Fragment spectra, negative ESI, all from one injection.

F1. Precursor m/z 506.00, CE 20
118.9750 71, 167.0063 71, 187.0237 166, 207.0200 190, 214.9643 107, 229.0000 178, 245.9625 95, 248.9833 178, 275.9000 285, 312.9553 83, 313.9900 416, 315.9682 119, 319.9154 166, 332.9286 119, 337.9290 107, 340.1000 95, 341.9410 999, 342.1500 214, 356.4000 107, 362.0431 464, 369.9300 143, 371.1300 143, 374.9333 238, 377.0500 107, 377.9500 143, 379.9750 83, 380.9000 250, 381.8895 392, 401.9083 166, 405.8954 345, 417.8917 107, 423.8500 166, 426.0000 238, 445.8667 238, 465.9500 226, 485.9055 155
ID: Reads as inorganic or metal-containing ion. tR 1071 s.

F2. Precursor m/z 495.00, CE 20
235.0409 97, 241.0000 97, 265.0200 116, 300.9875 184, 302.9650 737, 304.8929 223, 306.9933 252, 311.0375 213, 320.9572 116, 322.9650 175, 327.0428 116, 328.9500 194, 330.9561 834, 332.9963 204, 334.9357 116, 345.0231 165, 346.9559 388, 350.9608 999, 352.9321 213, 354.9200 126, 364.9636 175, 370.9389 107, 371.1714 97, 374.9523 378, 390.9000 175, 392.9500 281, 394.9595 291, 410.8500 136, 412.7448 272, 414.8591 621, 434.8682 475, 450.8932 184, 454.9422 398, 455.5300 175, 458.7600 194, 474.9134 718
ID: Reads as inorganic or metal-containing ion. tR 1050 s.

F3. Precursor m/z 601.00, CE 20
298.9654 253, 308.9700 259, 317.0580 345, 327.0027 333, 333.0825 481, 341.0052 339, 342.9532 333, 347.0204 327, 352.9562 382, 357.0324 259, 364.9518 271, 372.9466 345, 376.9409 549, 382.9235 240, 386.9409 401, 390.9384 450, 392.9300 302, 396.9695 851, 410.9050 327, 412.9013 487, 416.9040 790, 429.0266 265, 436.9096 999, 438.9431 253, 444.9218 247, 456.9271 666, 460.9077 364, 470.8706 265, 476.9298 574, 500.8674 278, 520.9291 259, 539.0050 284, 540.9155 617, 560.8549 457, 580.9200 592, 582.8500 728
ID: Reads as inorganic or metal-containing ion. tR 1066 s.

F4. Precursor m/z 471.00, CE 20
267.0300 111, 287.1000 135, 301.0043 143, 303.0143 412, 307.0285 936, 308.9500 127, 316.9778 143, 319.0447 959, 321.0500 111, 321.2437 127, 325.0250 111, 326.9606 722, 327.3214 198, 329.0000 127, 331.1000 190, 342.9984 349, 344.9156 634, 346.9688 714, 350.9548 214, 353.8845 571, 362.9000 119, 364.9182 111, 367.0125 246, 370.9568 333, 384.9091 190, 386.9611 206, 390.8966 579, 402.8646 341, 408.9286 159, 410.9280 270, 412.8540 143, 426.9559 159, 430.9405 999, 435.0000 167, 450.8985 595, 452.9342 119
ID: Reads as inorganic or metal-containing ion. tR 1057 s.

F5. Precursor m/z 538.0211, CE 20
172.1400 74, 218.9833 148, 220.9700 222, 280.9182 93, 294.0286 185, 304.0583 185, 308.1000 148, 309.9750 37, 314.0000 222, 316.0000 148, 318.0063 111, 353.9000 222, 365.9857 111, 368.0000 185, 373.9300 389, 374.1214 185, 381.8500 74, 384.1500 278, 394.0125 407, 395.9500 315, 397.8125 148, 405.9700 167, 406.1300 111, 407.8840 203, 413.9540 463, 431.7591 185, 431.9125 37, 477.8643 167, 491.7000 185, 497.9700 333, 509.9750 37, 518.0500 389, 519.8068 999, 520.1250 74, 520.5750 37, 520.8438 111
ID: Reads as inorganic or metal-containing ion. tR 1052 s.

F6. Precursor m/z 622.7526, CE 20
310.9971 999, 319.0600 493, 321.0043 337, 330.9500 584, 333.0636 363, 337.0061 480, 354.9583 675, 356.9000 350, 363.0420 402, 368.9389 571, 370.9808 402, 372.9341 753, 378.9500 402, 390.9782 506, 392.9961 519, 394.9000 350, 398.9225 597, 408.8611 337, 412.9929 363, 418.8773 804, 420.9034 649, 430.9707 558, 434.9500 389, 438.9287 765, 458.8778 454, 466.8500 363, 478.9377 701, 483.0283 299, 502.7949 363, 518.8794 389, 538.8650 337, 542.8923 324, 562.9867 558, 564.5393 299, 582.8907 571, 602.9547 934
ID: Reads as inorganic or metal-containing ion. tR 1054 s.

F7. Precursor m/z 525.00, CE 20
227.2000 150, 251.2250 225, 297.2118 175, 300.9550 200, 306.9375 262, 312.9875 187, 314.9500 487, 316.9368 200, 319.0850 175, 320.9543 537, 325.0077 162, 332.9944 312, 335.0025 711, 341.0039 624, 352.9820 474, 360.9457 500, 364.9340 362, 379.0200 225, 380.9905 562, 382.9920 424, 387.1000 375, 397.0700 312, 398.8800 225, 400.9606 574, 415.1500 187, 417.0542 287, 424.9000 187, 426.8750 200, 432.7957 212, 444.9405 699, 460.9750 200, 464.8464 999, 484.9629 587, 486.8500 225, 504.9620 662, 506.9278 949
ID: Reads as inorganic or metal-containing ion. tR 1056 s.

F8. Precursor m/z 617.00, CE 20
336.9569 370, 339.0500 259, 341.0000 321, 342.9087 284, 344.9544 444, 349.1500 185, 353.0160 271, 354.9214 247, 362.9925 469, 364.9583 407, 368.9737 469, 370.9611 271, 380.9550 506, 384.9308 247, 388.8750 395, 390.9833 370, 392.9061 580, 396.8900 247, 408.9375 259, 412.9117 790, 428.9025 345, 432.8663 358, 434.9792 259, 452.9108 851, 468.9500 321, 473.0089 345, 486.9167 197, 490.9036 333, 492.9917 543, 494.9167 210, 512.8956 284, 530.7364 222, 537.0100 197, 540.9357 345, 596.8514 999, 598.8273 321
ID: Reads as inorganic or metal-containing ion. tR 1082 s.

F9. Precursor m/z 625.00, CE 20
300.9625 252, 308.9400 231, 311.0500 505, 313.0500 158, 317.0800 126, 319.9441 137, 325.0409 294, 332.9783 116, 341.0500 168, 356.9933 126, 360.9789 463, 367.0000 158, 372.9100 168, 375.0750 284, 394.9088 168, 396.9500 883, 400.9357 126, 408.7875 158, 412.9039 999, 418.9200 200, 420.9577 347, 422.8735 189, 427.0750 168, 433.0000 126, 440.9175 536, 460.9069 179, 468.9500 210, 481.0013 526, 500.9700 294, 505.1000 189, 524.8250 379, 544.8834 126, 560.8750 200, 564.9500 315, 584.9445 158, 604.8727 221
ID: Reads as inorganic or metal-containing ion. tR 1043 s.

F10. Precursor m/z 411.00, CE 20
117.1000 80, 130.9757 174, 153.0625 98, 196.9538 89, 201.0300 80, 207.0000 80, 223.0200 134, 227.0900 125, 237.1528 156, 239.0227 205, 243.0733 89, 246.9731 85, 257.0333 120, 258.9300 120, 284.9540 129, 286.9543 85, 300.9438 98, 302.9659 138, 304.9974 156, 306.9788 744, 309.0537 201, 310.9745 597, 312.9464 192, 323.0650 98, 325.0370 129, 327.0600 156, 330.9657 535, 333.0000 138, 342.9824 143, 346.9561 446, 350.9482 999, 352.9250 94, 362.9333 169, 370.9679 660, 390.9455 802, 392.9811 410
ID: Reads as inorganic or metal-containing ion. tR 1062 s.

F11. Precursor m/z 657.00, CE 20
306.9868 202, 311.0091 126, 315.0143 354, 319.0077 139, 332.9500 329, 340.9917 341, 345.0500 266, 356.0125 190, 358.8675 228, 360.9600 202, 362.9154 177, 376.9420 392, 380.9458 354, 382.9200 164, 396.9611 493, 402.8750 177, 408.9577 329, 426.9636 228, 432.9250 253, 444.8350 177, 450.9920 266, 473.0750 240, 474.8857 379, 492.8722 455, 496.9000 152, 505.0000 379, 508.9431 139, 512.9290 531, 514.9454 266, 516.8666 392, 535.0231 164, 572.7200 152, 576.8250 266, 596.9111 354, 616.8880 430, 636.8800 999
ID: Reads as inorganic or metal-containing ion. tR 1074 s.

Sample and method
Sample origin: Mus musculus
MS platform: ABI Sciex 5500 QTrap
Preparation in this study: Lens homogenized in PBS, chloroform/methanol extraction with NaCl phase separation, dried organic phase reconstituted in chloroform/methanol; reversed-phase C18 LC, negative mode on ABI Sciex 5500 QTrap (EMS with IDA, precursor scans).
Time: embryonic day 18.5
Material: embryonic eye lens
Genotype: wild type
Method: precursor scan 283, negative mode, C18
Run details: sample source: Eye lens tissue
Title: Deficiency in glutathione peroxidase 4 (GPX4) results in abnormal lens development and newborn cataract
